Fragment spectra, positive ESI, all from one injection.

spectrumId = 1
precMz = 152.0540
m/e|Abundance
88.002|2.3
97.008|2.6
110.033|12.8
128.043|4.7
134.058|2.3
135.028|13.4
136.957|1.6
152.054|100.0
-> Best ion formula, uncertain: C4H10NO5+. tR 8.7 min.

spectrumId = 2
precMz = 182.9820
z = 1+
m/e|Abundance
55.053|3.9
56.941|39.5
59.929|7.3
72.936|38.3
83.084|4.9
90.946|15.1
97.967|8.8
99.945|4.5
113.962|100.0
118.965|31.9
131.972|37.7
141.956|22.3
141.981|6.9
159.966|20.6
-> Reads as inorganic or metal-containing ion. A better scan would help confirm this. tR 8.8 min.

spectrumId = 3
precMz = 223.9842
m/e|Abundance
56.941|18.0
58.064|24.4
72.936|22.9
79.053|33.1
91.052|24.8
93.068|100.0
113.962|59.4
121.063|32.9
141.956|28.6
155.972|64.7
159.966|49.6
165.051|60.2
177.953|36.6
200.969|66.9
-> Precursor loses CH2O2 + H2O to 159.966. tR 8.7 min.

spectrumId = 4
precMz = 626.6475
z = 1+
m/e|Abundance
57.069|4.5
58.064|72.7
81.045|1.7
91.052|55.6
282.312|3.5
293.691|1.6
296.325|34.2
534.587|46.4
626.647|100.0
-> Fragments with one fitting formula: 58.064 C3H8N+, 57.069 C4H9+. tR 8.8 min.

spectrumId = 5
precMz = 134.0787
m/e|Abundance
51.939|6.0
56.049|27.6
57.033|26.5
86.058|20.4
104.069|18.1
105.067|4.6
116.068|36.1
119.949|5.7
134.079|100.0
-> Precursor loses H2O to 116.068. Fragments with one fitting formula: 57.033 C3H5O+, 56.049 C3H6N+. tR 8.7 min.

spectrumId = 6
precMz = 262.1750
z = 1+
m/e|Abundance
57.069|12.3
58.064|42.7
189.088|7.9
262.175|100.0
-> Ion C11H24N3O4+, likely [M+H]+ of C11H23N3O4; structure open. A better scan would help confirm this. tR 8.7 min.
Peak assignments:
- 57.069 C4H9+
- 58.064 C3H8N+
- 262.175 C11H24N3O4+ (precursor)

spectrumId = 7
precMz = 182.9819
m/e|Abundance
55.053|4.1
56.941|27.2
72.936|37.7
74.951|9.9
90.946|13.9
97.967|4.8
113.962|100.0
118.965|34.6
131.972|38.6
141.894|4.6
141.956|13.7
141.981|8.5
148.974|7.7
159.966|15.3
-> Reads as inorganic or metal-containing ion. tR 8.7 min.

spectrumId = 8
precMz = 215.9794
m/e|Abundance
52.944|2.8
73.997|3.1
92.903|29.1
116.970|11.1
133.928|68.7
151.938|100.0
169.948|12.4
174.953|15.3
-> Reads as inorganic or metal-containing ion. tR 8.7 min.

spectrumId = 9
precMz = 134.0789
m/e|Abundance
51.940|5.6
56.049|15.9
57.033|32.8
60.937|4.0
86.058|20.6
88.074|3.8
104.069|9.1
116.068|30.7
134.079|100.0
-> Precursor loses H2O to 116.068, CH2O to 104.069. Fragments with one fitting formula: 88.074 C4H10NO+, 57.033 C3H5O+, 56.049 C3H6N+. tR 8.8 min.

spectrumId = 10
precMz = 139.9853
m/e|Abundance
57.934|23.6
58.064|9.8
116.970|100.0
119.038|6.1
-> Reads as inorganic or metal-containing ion. tR 8.6 min.

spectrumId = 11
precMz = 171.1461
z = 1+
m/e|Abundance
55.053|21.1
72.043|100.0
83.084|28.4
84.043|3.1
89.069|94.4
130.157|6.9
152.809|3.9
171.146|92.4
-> Fragments with one fitting formula: 72.043 C3H6NO+. tR 8.7 min.

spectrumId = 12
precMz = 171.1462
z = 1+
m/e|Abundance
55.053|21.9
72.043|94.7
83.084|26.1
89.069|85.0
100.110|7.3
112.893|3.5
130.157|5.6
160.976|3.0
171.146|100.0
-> Fragments with one fitting formula: 72.043 C3H6NO+. tR 8.8 min.

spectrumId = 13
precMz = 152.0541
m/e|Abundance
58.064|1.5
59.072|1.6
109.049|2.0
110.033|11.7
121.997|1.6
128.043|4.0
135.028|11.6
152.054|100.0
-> Precursor loses NH3 to 135.028. tR 8.8 min.

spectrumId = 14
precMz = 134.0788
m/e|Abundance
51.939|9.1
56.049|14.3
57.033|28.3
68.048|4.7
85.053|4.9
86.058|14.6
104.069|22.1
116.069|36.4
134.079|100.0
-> Precursor loses H2O to 116.069, CH2O to 104.069. Fragments with one fitting formula: 57.033 C3H5O+, 56.049 C3H6N+. tR 8.6 min.

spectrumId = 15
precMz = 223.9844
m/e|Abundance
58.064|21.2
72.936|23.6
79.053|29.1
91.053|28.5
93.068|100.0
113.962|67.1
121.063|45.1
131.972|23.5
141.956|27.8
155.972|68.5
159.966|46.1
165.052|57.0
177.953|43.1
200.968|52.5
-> Precursor loses CH2O2 + H2O to 159.966. tR 8.8 min.

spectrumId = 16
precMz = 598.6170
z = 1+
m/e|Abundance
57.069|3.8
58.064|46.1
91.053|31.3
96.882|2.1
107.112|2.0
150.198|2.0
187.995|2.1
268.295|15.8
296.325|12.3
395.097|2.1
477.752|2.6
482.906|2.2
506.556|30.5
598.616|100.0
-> Fragments with one fitting formula: 58.064 C3H8N+, 57.069 C4H9+. tR 8.7 min.

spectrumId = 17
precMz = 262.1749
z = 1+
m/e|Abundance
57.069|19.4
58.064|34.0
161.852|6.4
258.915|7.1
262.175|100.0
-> Ion C11H24N3O4+, likely [M+H]+ of C11H23N3O4; structure open. A better scan would help confirm this. tR 8.7 min.
Peak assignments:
- 57.069 C4H9+
- 58.064 C3H8N+
- 262.175 C11H24N3O4+ (precursor)

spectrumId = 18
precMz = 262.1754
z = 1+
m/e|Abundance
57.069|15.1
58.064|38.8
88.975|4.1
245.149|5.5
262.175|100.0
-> Ion C11H24N3O4+, likely [M+H]+ of C11H23N3O4; structure open. tR 8.8 min.
Peak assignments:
- 57.069 C4H9+
- 58.064 C3H8N+
- 245.149 C11H21N2O4+ (NH3 lost)
- 262.175 C11H24N3O4+ (precursor)

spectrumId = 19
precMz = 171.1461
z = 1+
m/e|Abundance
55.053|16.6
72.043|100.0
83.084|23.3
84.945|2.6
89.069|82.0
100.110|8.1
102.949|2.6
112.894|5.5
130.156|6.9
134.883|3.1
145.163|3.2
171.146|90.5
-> Fragments with one fitting formula: 72.043 C3H6NO+. tR 8.7 min.

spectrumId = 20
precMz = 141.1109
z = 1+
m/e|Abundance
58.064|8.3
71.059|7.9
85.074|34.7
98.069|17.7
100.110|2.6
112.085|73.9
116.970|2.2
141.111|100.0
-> Fragments with one fitting formula: 71.059 C3H7N2+, 58.064 C3H8N+. tR 8.7 min.

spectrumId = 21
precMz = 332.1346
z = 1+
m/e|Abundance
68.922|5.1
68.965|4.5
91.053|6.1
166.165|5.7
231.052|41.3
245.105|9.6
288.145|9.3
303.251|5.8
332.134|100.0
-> Formula candidates: C14H22NO8+, score 0.20. tR 8.8 min.

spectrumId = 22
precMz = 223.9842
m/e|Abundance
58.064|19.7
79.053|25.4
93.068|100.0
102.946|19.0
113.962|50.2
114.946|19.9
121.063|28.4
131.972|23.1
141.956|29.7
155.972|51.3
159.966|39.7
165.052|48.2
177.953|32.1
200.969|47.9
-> Precursor loses CH2O2 + H2O to 159.966. tR 8.7 min.

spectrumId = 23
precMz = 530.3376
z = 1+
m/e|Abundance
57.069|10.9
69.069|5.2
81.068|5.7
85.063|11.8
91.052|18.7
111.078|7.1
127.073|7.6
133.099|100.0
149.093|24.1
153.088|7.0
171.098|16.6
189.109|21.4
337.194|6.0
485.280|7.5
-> Fragments with one fitting formula: 69.069 C5H9+, 57.069 C4H9+. tR 8.6 min.

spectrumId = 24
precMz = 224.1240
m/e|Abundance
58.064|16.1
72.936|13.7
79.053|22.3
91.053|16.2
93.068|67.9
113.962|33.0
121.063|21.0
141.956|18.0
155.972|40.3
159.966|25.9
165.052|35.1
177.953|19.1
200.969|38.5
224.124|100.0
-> Fragments with one fitting formula: 58.064 C3H8N+. tR 8.6 min.

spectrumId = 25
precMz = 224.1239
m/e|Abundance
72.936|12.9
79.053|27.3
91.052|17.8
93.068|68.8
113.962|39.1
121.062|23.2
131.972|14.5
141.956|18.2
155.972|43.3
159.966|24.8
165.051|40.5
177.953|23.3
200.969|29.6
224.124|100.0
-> No confident match or formula. tR 8.7 min.

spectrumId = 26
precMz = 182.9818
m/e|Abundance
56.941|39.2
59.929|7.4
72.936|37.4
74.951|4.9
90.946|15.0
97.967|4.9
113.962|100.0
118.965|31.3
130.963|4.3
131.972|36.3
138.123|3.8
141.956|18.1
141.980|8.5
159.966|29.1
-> Reads as inorganic or metal-containing ion. A better scan would help confirm this. tR 8.7 min.

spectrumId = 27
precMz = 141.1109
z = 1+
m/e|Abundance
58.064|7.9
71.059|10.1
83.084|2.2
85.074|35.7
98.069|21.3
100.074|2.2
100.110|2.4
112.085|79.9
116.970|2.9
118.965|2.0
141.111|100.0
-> Fragments with one fitting formula: 71.059 C3H7N2+, 58.064 C3H8N+. tR 8.6 min.

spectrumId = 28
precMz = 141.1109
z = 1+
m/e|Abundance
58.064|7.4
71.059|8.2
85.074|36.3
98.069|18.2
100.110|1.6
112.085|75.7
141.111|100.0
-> Fragments with one fitting formula: 71.059 C3H7N2+, 58.064 C3H8N+. tR 8.8 min.

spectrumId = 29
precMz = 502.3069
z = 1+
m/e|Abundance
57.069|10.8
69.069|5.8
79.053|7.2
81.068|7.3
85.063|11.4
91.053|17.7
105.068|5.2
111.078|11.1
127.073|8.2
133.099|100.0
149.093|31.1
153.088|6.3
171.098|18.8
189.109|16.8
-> Fragments with one fitting formula: 69.069 C5H9+, 57.069 C4H9+. tR 8.7 min.

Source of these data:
Sample origin: Mus musculus
Instrument: Q Exactive
Sample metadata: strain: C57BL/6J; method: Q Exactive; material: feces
Project: Hyperglycemic Gut Antibiotic Resilience
Tags: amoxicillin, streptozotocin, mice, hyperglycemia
